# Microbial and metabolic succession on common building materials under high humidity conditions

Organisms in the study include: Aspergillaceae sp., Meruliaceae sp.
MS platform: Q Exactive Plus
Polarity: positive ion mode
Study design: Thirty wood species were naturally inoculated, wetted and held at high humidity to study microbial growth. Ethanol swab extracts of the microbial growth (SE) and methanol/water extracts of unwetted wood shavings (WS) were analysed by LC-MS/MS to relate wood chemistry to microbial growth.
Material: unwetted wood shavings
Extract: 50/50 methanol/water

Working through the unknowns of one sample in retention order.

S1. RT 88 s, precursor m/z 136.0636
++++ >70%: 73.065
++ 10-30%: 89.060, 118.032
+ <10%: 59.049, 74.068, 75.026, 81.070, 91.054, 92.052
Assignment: Small ions: 73.065 C4H9O+. No formula scored well. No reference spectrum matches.

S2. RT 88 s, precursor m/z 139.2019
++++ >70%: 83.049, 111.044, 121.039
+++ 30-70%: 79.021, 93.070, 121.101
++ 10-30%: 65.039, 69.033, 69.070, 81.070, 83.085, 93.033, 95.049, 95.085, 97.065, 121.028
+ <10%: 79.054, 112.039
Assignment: No formula scored well. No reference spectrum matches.

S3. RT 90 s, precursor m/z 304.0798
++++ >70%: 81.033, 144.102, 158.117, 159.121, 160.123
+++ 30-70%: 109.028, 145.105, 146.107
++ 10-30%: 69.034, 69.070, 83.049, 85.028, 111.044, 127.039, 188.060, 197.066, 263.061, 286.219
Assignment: Small ions: 144.102 C7H14NO2+, 127.039 C6H7O3+, 111.044 C6H7O2+, 109.028 C6H5O2+, 85.028 C4H5O2+, 83.049 C5H7O+, 81.033 C5H5O+, 69.070 C5H9+, 69.034 C4H5O+. No formula scored well. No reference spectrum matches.

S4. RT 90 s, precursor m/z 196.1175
++++ >70%: 81.033 [C5H5O+ loss of C2H13NO4]
+++ 30-70%: 109.028
++ 10-30%: 69.033 [C4H5O+ loss of C3H13NO4], 82.037
+ <10%: 71.049 [C4H7O+ loss of C3H11NO4], 78.952, 83.049, 83.942, 83.947, 85.028 [C4H5O2+ loss of C3H13NO3], 99.044, 107.932, 110.032, 110.140, 111.044 [C6H7O2+ loss of CH11NO3], 127.039, 129.054 [C6H9O3+ loss of CH9NO2], 143.070
Assignment: Best ion formula, uncertain: C7H18NO5+.

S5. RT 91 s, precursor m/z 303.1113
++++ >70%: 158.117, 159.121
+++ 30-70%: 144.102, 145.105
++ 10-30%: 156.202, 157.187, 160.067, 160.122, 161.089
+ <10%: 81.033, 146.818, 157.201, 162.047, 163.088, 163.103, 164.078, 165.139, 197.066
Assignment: Small ions: 158.117 C8H16NO2+, 144.102 C7H14NO2+, 81.033 C5H5O+. No formula scored well. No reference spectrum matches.

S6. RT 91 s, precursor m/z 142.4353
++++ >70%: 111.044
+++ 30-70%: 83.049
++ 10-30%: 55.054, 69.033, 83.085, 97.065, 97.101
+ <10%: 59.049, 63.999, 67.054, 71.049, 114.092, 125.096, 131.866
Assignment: No formula scored well. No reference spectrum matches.

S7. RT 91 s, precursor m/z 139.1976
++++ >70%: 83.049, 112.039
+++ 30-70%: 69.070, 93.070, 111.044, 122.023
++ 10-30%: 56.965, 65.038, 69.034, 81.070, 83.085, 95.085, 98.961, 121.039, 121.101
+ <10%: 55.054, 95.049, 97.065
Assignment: No formula scored well. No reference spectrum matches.

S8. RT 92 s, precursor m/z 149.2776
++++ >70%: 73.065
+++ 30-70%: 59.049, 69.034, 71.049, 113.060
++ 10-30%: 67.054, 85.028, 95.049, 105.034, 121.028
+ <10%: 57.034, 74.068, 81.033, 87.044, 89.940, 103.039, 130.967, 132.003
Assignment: No formula scored well. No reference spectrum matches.

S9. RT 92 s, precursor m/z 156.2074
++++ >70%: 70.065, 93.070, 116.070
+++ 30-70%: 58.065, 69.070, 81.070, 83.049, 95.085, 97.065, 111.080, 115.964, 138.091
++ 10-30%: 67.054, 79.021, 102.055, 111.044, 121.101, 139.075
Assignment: No formula scored well. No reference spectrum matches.

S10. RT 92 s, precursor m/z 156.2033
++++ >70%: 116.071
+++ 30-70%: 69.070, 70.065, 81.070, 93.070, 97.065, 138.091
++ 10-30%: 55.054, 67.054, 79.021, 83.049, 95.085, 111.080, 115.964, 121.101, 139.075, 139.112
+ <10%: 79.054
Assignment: No formula scored well. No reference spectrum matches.

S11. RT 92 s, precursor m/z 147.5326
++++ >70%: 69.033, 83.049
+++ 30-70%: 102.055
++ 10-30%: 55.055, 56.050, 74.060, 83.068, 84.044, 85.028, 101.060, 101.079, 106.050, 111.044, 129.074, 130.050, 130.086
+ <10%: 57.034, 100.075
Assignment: No formula scored well. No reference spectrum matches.

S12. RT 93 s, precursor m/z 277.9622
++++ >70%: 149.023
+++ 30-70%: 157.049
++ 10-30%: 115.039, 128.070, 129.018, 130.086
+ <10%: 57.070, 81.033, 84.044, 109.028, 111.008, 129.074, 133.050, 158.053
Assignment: Small ions: 57.070 C4H9+. No formula scored well. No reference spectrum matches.

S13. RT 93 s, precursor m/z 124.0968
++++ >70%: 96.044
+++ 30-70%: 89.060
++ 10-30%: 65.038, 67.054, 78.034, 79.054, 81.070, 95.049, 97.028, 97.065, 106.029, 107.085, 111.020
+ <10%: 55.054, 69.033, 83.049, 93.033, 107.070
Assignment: Best ion formula, uncertain: C4H14NO3+. This ion alone may not settle the call. Much of the strong signal is not assigned to this ion.

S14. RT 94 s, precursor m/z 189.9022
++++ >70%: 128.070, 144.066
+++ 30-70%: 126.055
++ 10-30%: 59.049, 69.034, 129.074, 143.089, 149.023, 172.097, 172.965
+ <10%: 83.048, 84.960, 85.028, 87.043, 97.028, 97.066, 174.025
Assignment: No formula scored well. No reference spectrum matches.

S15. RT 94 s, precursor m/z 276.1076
++++ >70%: 128.070 [C6H10NO2+ loss of C5H8O5]
++ 10-30%: 100.075 [C5H10NO+ loss of C6H8O6], 130.929, 157.049 [C7H9O4+ loss of C4H9NO3], 230.102 [C10H16NO5+ loss of CH2O2]
+ <10%: 81.033, 101.055, 120.033, 123.952, 123.959, 129.018, 130.939, 133.894, 155.154, 158.979, 226.748, 271.703, 276.108 [C11H18NO7+ precursor]
Assignment: C11H18NO7+; most likely C11H17NO7 as [M+H]+. No structure assigned.

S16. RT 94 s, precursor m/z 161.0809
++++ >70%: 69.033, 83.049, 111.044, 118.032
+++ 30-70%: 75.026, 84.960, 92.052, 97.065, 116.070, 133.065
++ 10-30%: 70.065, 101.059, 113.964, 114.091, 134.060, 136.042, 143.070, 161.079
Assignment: Neutral losses: H2O to 143.070, C2H4O2 to 101.059, CH2O2 + H2O to 97.065. Small ions: 143.070 C7H11O3+, 116.070 C5H10NO2+, 101.059 C5H9O2+, 97.065 C6H9O+, 83.049 C5H7O+, 70.065 C4H8N+, 69.033 C4H5O+. No formula scored well. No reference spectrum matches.

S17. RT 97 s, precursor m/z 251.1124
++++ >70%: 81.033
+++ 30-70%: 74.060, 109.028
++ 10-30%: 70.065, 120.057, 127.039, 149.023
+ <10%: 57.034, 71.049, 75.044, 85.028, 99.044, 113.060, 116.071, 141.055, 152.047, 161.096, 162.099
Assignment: Small ions: 116.071 C5H10NO2+, 113.060 C6H9O2+, 99.044 C5H7O2+, 85.028 C4H5O2+, 74.060 C3H8NO+, 71.049 C4H7O+, 70.065 C4H8N+, 57.034 C3H5O+. No formula scored well. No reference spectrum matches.

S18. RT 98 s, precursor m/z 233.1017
++++ >70%: 217.107
+++ 30-70%: 81.033 [C5H5O+ loss of C5H12O5], 155.070 [C8H11O3+ loss of C2H6O3], 173.081 [C8H13O4+ loss of C2H4O2]
++ 10-30%: 85.028 [C4H5O2+ loss of C6H12O4], 109.028 [C6H5O2+ loss of C4H12O4], 111.044 [C6H7O2+ loss of C4H10O4], 172.060, 186.112
+ <10%: 57.034 [C3H5O+ loss of C7H12O5], 70.065, 74.060, 86.060, 115.955, 130.050, 142.086, 161.961, 216.086
Assignment: Best ion formula, uncertain: C10H17O6+.
Candidates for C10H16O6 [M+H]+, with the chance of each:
[(2R,3S)-3-acetyloxy-5-methoxyoxolan-2-yl]methyl acetate, COC1CC(OC(C)=O)C(COC(C)=O)O1, p=0.18
[(3S,4R,5R)-4-acetyloxy-5-methoxyoxan-3-yl] acetate, COC1COCC(OC(C)=O)C1OC(C)=O, p=0.09
[(2R,3S,4S)-3-acetyloxy-4-methoxyoxolan-2-yl]methyl acetate, COC1COC(COC(C)=O)C1OC(C)=O, p=0.04
not listed, p=0.69

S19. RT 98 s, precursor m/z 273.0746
++++ >70%: 135.044 [C8H7O2+ loss of C7H6O3]
+++ 30-70%: 111.044 [C6H7O2+ loss of C9H6O3], 139.039 [C7H7O3+ loss of C8H6O2], 144.102
++ 10-30%: 107.049 [C7H7O+ loss of C8H6O4], 123.044 [C7H7O2+ loss of C8H6O3], 130.050, 163.039 [C9H7O3+ loss of C6H6O2]
+ <10%: 70.065, 81.033, 93.033 [C6H5O+ loss of C9H8O4], 109.028, 128.070, 199.075 [C13H11O2+ loss of C2H2O3], 227.069, 238.071, 245.081 [C14H13O4+ loss of CO], 254.117
Assignment: C15H13O5+; most likely C15H12O5 as [M+H]+. No structure assigned.

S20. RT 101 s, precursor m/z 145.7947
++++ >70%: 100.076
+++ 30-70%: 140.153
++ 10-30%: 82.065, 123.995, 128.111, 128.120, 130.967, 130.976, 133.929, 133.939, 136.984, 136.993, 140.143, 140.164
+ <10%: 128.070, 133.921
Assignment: No formula scored well. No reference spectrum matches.

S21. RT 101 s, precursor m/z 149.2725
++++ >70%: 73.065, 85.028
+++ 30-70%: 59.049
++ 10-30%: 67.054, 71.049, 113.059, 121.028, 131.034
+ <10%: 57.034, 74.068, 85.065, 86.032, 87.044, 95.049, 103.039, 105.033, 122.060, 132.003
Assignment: No formula scored well. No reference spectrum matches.

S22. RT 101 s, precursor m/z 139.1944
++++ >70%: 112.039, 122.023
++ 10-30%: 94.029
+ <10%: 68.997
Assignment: No formula scored well. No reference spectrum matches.

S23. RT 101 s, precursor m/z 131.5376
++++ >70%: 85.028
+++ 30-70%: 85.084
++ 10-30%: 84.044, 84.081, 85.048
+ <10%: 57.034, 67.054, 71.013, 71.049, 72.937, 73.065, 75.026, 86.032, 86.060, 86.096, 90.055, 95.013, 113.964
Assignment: No formula scored well. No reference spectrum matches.

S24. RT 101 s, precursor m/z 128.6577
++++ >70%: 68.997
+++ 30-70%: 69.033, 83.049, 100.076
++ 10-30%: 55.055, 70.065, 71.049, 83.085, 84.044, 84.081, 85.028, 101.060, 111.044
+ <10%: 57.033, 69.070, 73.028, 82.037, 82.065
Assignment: No formula scored well. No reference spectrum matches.

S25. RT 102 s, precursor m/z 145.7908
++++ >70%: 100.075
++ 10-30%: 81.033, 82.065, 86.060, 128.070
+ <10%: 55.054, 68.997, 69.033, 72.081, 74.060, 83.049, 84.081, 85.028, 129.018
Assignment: No formula scored well. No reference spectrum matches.
